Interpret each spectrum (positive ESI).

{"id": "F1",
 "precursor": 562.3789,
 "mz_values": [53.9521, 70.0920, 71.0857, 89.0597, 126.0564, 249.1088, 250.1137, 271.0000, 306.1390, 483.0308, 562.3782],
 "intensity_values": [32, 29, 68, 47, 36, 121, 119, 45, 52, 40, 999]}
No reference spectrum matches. No formula scored well. Fragments with one fitting formula: 89.0597 C4H9O2+, 71.0857 C5H11+. Often a marker: 89.0597 (polyethylene glycol unit); isomers are possible. Retention 8.8 min.

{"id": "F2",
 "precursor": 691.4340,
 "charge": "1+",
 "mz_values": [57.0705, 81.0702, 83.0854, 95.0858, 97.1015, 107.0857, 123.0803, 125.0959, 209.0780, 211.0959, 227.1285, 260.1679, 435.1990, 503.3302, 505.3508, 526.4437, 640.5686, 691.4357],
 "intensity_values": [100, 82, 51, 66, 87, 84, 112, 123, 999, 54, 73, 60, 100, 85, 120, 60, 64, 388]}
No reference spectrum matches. No formula scored well. Fragments with one fitting formula: 125.0959 C8H13O+, 123.0803 C8H11O+, 107.0857 C8H11+, 97.1015 C7H13+, 95.0858 C7H11+, 83.0854 C6H11+, 81.0702 C6H9+. Retention 8.9 min.

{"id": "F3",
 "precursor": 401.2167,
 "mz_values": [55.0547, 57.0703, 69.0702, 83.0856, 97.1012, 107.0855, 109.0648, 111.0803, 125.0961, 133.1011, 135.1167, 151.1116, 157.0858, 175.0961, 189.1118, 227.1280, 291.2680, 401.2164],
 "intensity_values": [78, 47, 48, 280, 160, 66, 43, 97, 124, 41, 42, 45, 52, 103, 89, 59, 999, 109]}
Tentative composition C20H33O8+. Much of the strong signal is not assigned to this ion. Retention 8.8 min.

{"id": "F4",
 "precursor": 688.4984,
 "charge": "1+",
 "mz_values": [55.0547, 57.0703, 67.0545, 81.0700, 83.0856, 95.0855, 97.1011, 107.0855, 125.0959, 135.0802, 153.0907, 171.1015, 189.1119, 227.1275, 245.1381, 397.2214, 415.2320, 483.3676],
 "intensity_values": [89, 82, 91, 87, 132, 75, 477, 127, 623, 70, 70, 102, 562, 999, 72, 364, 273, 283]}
Tentative composition C37H70NO10+. Retention 8.9 min.
Fragment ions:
483.3676: C28H51O6+
415.2320: C21H35O8+
245.1381: C12H21O5+
227.1275: C12H19O4+
189.1119: C9H17O4+
171.1015: C9H15O3+
153.0907: C9H13O2+
135.0802: C9H11O+
125.0959: C8H13O+
107.0855: C8H11+
97.1011: C7H13+
95.0855: C7H11+
83.0856: C6H11+
81.0700: C6H9+
67.0545: C5H7+
57.0703: C4H9+
55.0547: C4H7+

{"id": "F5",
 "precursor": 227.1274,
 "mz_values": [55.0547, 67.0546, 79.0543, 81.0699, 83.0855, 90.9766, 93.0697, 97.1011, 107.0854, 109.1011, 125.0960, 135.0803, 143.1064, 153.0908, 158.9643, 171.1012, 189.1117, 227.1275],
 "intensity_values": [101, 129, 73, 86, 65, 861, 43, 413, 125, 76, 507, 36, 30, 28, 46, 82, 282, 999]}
Composition C12H19O4+; not identified further. Retention 8.9 min.
Fragment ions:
227.1275: C12H19O4+ precursor
189.1117: C9H17O4+ loss of C3H2
171.1012: C9H15O3+ loss of C3H4O
135.0803: C9H11O+ loss of C3H8O3
125.0960: C8H13O+
109.1011: C8H13+
107.0854: C8H11+
97.1011: C7H13+
93.0697: C7H9+
83.0855: C6H11+
81.0699: C6H9+
79.0543: C6H7+
67.0546: C5H7+
55.0547: C4H7+

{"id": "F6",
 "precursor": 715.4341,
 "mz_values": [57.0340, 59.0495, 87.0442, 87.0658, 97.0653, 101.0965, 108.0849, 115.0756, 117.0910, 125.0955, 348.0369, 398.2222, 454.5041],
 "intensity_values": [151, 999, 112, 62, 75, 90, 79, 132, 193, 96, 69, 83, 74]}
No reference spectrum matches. No formula scored well. Fragments with one fitting formula: 117.0910 C6H13O2+, 115.0756 C6H11O2+, 101.0965 C6H13O+, 87.0442 C4H7O2+, 59.0495 C3H7O+, 57.0340 C3H5O+. Retention 8.9 min.

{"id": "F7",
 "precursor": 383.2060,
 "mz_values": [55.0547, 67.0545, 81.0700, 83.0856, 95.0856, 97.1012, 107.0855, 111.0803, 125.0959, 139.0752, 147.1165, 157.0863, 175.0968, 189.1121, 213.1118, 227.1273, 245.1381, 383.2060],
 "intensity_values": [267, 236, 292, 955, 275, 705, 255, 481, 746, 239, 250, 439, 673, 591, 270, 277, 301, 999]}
Tentative composition C20H31O7+. This scan alone may not settle the call. Retention 8.8 min.
Fragment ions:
383.2060: C20H31O7+ precursor
245.1381: C12H21O5+
227.1273: C12H19O4+
213.1118: C11H17O4+
189.1121: C9H17O4+
175.0968: C8H15O4+
157.0863: C8H13O3+
147.1165: C11H15+
139.0752: C8H11O2+
125.0959: C8H13O+
111.0803: C7H11O+
107.0855: C8H11+
97.1012: C7H13+
95.0856: C7H11+
83.0856: C6H11+
81.0700: C6H9+
67.0545: C5H7+
55.0547: C4H7+

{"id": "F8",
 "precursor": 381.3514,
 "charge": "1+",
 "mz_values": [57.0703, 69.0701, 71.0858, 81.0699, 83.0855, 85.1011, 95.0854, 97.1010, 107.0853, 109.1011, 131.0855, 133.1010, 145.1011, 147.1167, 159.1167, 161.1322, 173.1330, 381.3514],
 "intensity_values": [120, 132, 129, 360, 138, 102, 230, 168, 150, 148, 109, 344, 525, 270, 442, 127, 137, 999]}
C28H45+; most likely C28H48O2 as [M+H-2H2O]+. No structure assigned. Retention 8.9 min.
Fragment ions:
381.3514: C28H45+ precursor
173.1330: C13H17+
161.1322: C12H17+
159.1167: C12H15+
147.1167: C11H15+
145.1011: C11H13+
133.1010: C10H13+
131.0855: C10H11+
109.1011: C8H13+
107.0853: C8H11+
97.1010: C7H13+
95.0854: C7H11+
85.1011: C6H13+
83.0855: C6H11+
81.0699: C6H9+
71.0858: C5H11+
69.0701: C5H9+
57.0703: C4H9+

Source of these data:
Source given for the study: environmental samples
Acquired on: Q Exactive
Run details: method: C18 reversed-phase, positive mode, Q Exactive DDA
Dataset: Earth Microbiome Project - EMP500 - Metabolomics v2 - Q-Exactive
